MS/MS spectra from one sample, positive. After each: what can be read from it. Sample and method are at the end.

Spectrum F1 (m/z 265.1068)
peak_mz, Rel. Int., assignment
91.0539, 3, 
95.0847, 4, 
99.0435, 7, C5H7O2+
111.0437, 17, C6H7O2+
119.0490, 100, C8H7O+
121.0999, 5, 
123.0809, 3, 
123.1161, 3, 
129.0545, 88, C6H9O3+
137.0595, 10, C8H9O2+
205.1215, 3, 
206.1407, 5, 
207.1218, 4, 
222.9765, 13, 
223.9775, 8, 
247.1679, 6, 
247.2408, 3, 
265.1069, 100, precursor
-> Tentative composition C14H17O5+. Confidence 0.65. tR 359 s.
Structure candidates for C14H16O5 [M+H]+, most likely first: 35% Cc1ccc(C(=O)OC2COC3C(O)COC23)cc1; 3% Cc1ccccc1C(=O)OC1COC2C(O)COC12 (in silico); 62% other

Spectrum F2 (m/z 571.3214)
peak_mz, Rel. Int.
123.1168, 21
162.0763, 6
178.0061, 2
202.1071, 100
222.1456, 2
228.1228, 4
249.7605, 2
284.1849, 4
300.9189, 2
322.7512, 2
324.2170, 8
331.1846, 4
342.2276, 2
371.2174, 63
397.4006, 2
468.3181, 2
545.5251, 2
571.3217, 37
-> Small ions: 123.1168 C9H15+. Tentative formulas, best first: C28H47N2O10+ (77% of fragment height). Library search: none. tR 323 s.

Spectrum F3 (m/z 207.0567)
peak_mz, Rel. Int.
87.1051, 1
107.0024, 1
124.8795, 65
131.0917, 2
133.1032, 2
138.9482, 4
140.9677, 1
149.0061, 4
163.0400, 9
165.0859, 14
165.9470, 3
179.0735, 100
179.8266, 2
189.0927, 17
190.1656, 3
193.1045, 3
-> Composition C12H12ClO+; not identified further. This scan alone may not settle the call. Much of the strong signal is not assigned to this ion. tR 348 s.

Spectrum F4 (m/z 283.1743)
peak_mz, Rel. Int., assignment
104.9923, 3, 
119.0490, 7, C8H7O+
128.9538, 4, 
132.9905, 1, 
133.0858, 100, C6H13O3+ (piece *CCOCCOCCO)
177.1118, 16, C8H17O4+ (piece *CCOCCOCCOCCO)
195.1223, 4, C8H19O5+ (piece *OCCOCCOCCOCCO)
216.9543, 1, 
239.1483, 4, C10H23O6+ (C2H4O lost)
283.1711, 9, 
-> Likely Hexaethylene glycol, OCCOCCOCCOCCOCCOCCO (C12H26O7, [M+H]+). Likely class: Organooxygen compounds. Confidence 0.83. tR 198 s.
Structure candidates for C12H26O7 [M+H]+, most likely first: 83% Hexaethylene glycol, OCCOCCOCCOCCOCCOCCO; 17% other

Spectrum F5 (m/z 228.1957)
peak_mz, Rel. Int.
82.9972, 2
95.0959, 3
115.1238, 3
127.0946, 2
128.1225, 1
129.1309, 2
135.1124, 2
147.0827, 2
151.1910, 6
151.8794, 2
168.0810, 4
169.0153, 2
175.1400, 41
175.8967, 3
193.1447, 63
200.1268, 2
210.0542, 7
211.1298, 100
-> Composition C13H26NO2+; not identified further. This scan alone may not settle the call. Much of the strong signal is not assigned to this ion. tR 341 s.

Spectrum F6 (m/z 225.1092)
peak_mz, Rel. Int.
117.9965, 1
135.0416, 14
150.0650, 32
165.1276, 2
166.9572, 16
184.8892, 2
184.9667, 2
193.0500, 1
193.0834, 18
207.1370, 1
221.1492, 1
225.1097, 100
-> Mass differences fit CH4O to 193.0834. No formula scored well. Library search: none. tR 293 s.

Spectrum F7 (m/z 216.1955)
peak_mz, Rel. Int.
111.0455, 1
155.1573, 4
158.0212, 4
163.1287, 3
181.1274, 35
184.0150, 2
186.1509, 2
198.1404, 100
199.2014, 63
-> Tentative composition C12H26NO2+. Much of the strong signal is not assigned to this ion. tR 330 s.

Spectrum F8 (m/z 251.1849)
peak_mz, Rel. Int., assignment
99.0802, 6, C6H11O+
107.0863, 5, C8H11+
117.0909, 100, C6H13O2+
120.0804, 6, 
128.8666, 4, 
165.1507, 4, 
171.9338, 5, 
175.1330, 15, C9H19O3+ (C3H8O2 lost)
205.9406, 5, 
215.1777, 6, 
233.1550, 6, 
241.9876, 29, 
-> Likely formula C12H26O5 ([M+H]+, ion C12H27O5+). Likely class: Organooxygen compounds. This scan alone may not settle the call. Confidence 0.91. tR 264 s.
Structure candidates for C12H26O5 [M+H]+, most likely first: 40% Tetrapropylene glycol, CC(O)COC(C)COC(C)COC(C)CO; 7% CC(O)COC(C)COCC(C)OCC(C)O; 6% CC(O)COCC(C)OC(C)COCC(C)O; 5% 1-[2-[2-(2-hydroxypropoxy)propoxy]propoxy]propan-2-ol, CC(O)COCC(C)OCC(C)OCC(C)O; 42% other

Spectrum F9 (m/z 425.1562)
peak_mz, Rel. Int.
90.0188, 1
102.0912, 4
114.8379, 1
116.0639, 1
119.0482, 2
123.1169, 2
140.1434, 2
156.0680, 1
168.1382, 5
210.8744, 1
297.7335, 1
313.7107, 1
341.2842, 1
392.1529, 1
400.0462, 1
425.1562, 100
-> Small ions: 168.1382 C10H18NO+, 140.1434 C9H18N+, 123.1169 C9H15+, 102.0912 C5H12NO+. No formula scored well. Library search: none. tR 335 s.

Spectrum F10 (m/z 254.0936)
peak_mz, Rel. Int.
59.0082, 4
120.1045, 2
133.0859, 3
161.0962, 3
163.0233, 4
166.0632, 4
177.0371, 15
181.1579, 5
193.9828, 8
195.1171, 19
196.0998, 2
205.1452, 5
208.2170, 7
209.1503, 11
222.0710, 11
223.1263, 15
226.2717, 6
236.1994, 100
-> Composition C13H17ClNO2+; not identified further. This scan alone may not settle the call. Much of the strong signal is not assigned to this ion. tR 261 s.

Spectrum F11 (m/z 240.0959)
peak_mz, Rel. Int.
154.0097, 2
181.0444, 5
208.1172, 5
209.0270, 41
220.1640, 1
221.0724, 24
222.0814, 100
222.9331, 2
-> Tentative composition C13H17ClNO+. What was isolated is the M+2 isotope of that ion. Confidence 0.81. tR 383 s.

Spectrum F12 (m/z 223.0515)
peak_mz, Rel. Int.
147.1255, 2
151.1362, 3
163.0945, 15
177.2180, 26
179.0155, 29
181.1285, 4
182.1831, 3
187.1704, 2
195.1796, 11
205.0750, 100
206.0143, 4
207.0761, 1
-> Composition C12H12ClO2+; not identified further. This scan alone may not settle the call. Much of the strong signal is not assigned to this ion. tR 259 s.

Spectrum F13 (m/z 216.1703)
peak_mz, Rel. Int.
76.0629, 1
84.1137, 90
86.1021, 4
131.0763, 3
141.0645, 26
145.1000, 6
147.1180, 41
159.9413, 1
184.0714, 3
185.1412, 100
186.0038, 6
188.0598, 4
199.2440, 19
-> Composition C10H22N3O2+; not identified further. This scan alone may not settle the call. Much of the strong signal is not assigned to this ion. tR 248 s.

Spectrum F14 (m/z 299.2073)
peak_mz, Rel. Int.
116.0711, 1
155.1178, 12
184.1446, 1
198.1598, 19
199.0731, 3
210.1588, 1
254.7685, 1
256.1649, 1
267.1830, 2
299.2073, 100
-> Tentative formulas, best first: C14H27N4O3+ (75% of fragment height). Top candidate: [M+H]+ of C14H26N4O3. Assuming C14H27N4O3+: main product ions: 256.1649 C12H22N3O3+, 210.1588 C11H20N3O+, 198.1598 C10H20N3O+, 184.1446 C9H18N3O+, 155.1178 C8H15N2O+. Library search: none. tR 248 s.

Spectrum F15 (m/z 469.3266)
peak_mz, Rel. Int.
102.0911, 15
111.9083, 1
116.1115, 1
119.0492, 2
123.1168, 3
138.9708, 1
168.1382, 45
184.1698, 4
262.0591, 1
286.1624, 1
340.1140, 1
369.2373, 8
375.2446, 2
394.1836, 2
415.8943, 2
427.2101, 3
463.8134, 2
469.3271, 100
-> Small ions: 168.1382 C10H18NO+, 123.1168 C9H15+. Tentative formulas, best first: C25H45N2O6+ (57% of fragment height). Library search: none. tR 380 s.

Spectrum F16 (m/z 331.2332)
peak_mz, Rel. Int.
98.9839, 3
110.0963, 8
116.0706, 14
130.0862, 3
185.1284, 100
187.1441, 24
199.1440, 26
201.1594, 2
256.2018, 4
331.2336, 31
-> Tentative formulas, best first: C15H31N4O4+ (95% of fragment height). Top candidate: [M+H]+ of C15H30N4O4. Assuming C15H31N4O4+: assigned ions: 199.1440 C10H19N2O2+, 187.1441 C9H19N2O2+, 185.1284 C9H17N2O2+, 116.0706 C5H10NO2+, 110.0963 C7H12N+. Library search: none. tR 250 s.

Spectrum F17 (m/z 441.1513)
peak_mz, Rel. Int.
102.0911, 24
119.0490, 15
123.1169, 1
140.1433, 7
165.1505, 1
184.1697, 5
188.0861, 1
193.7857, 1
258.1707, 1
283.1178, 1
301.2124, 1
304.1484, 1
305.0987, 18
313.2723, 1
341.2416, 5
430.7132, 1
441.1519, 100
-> Tentative composition C22H26NaO8+. tR 276 s.

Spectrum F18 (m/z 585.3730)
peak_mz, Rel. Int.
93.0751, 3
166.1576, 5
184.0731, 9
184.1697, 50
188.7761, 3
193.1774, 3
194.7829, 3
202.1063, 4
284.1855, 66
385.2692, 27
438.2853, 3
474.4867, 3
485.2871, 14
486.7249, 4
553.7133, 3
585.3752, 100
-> Tentative formulas, best first: C30H53N2O9+ (68% of fragment height). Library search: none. tR 300 s.

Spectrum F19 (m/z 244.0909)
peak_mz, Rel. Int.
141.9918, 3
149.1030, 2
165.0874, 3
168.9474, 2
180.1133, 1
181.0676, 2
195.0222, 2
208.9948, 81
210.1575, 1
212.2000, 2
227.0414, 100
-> Tentative composition C12H17ClNO2+. What was isolated is the M+2 isotope of that ion. tR 268 s.

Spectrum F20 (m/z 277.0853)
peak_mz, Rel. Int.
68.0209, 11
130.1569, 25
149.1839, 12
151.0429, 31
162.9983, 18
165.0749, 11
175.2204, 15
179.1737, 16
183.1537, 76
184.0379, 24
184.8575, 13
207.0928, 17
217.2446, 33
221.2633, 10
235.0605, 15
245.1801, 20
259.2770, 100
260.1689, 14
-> Composition C18H13O3+; not identified further. This scan alone may not settle the call. Much of the strong signal is not assigned to this ion. tR 286 s.

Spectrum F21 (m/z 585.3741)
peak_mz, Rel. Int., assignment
102.0911, 12, C5H12NO+
123.1167, 2, C9H15+
128.1069, 1, C7H14NO+
133.0856, 1, 
166.1586, 1, C11H20N+
184.1695, 10, C11H22NO+
202.1073, 14, C9H16NO4+
228.1227, 1, 
284.1854, 16, C15H26NO4+
302.1961, 4, C15H28NO5+
385.2695, 11, C20H37N2O5+
402.2115, 4, C19H32NO8+
445.2545, 1, C21H37N2O8+
467.3481, 2, C26H47N2O5+
485.2856, 5, C24H41N2O8+
485.3583, 2, C26H49N2O6+
524.3182, 1, 
585.3741, 100, precursor
-> Likely formula C30H52N2O9 ([M+H]+, ion C30H53N2O9+). Confidence 0.70. tR 236 s.

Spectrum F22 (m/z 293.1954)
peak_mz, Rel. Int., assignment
101.0594, 100, C5H9O2+
121.0279, 14, C7H5O2+
162.9757, 5, 
167.0011, 4, 
190.1305, 5, 
199.0393, 17, 
200.0465, 14, 
202.2520, 5, 
247.0156, 5, 
261.0779, 22, 
265.0857, 18, 
275.0707, 11, 
275.2003, 6, 
-> Likely formula C14H28O6 ([M+H]+, ion C14H29O6+). This scan alone may not settle the call. Confidence 0.90. tR 309 s.

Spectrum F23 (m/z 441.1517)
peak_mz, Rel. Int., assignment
102.0911, 6, 
119.0490, 12, C8H7O+
119.1101, 1, 
123.1169, 1, C9H15+
129.0547, 1, C6H9O3+
137.0590, 1, C8H9O2+
140.1435, 2, 
169.0462, 1, C6H10NaO4+
184.1696, 4, 
258.1685, 1, 
265.1066, 1, C14H17O5+
283.1193, 1, 
287.0880, 1, C14H16NaO5+
305.0992, 15, C14H18NaO6+
341.2446, 2, 
423.1427, 2, C22H24NaO7+ (H2O lost)
427.3556, 1, 
441.1518, 100, precursor
-> Tentative composition C22H26NaO8+. Confidence 0.61. tR 337 s.
Structure candidates for C22H26O8 [M+Na]+, most likely first: 13% Cc1ccc(C(=O)OCC(O)C(O)C(O)C(O)COC(=O)c2ccc(C)cc2)cc1 (in silico); 4% O=C(Cc1ccccc1)OCC(O)C(O)C(O)C(O)COC(=O)Cc1ccccc1; 83% other

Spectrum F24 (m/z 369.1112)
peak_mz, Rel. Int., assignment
183.0436, 10, C12H7O2+
185.0594, 10, C12H9O2+
199.0381, 3, 
208.8709, 2, 
246.1319, 2, 
247.0746, 4, C17H11O2+
260.0822, 4, 
275.0697, 34, C18H11O3+ (C6H6O lost)
276.0777, 95, C18H12O3+•
313.8769, 2, 
323.1082, 5, 
327.0769, 3, 
333.0883, 3, 
337.0580, 2, 
337.1093, 3, 
341.1172, 8, C23H17O3+ (CO lost)
351.1020, 23, C24H15O3+ (H2O lost)
369.1115, 100, precursor
-> Likely formula C24H16O4 ([M+H]+, ion C24H17O4+). Confidence 0.84. tR 311 s.

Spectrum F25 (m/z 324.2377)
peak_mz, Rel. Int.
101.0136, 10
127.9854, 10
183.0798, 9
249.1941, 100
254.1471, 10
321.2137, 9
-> Tentative formulas, best first: C15H34NO6+ (51% of fragment height). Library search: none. tR 302 s.

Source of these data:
Organism: Papio anubis
MS platform: LTQ Orbitrap Velos (Thermo Scientific)
Run details: material: fetal cardiac tissue
Project: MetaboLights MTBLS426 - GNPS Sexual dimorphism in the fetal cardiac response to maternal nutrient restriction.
